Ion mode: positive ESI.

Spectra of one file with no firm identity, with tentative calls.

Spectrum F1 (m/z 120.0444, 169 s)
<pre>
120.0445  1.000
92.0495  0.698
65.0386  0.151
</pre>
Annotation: Ion formula C7H6NO+; adduct and structure open. Possibly formed in the source.
Assigned peaks: 120.0445 precursor; 92.0495 C6H6N+ (loss of CO); 65.0386 C5H5+ (loss of C2HNO)

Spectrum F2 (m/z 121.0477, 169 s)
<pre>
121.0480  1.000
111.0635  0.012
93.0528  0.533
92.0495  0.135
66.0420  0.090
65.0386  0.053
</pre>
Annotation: Ion formula C7H6NO+; adduct and structure open. The selected precursor is its M+1 isotope peak.

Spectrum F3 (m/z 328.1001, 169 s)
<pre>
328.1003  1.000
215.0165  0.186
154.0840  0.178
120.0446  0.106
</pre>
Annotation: Best ion formula, uncertain: C12H19NNaO8+.
Assigned peaks: 328.1003 precursor; 215.0165 C6H8NaO7+; 154.0840 C6H13NNaO2+; 120.0446 C7H6NO+

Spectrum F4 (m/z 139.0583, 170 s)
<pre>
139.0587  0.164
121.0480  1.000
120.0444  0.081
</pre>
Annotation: Ion formula C7H8NO2+; adduct and structure open. The selected precursor is its M+1 isotope peak.

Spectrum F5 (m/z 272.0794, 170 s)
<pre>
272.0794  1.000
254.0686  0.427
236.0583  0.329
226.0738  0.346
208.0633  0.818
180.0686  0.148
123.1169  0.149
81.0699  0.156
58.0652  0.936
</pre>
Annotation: Losses from the precursor: H2O to 254.0686, 2 H2O to 236.0583, CH2O2 to 226.0738, CH2O2 + H2O to 208.0633. By mass alone: 123.1169 C9H15+, 81.0699 C6H9+, 58.0652 C3H8N+. Ranked ion formulas (unconfirmed): C11H15ClN3O3+ 0.46; C10H15N3O4P+ 0.29; C8H18NO7S+ 0.21.

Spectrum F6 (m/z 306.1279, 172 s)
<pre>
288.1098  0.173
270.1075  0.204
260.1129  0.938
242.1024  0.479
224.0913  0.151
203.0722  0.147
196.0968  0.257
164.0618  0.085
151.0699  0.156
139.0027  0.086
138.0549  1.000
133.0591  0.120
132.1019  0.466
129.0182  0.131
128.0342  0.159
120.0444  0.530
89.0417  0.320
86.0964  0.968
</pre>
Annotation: Losses from the precursor: 2 H2O to 270.1075. By mass alone: 138.0549 C7H8NO2+, 132.1019 C6H14NO2+, 129.0182 C5H5O4+, 128.0342 C5H6NO3+, 86.0964 C5H12N+. Commonly read as 86.0964 (leucine or isoleucine immonium), though other structures fit.

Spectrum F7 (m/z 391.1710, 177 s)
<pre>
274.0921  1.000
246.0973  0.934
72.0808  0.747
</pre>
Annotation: Ion C16H27N2O9+, likely [M+H]+ of C16H26N2O9; structure open. Class: Carboxylic acids and derivatives.
Assigned peaks: 274.0921 C11H16NO7+; 246.0973 C10H16NO6+; 72.0808 C4H10N+

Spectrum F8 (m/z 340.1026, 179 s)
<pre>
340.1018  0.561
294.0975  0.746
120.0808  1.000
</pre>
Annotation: Ion formula C15H18NO8+; adduct and structure open.
Assigned peaks: 340.1018 precursor; 294.0975 C14H16NO6+ (loss of CH2O2); 120.0808 C8H10N+
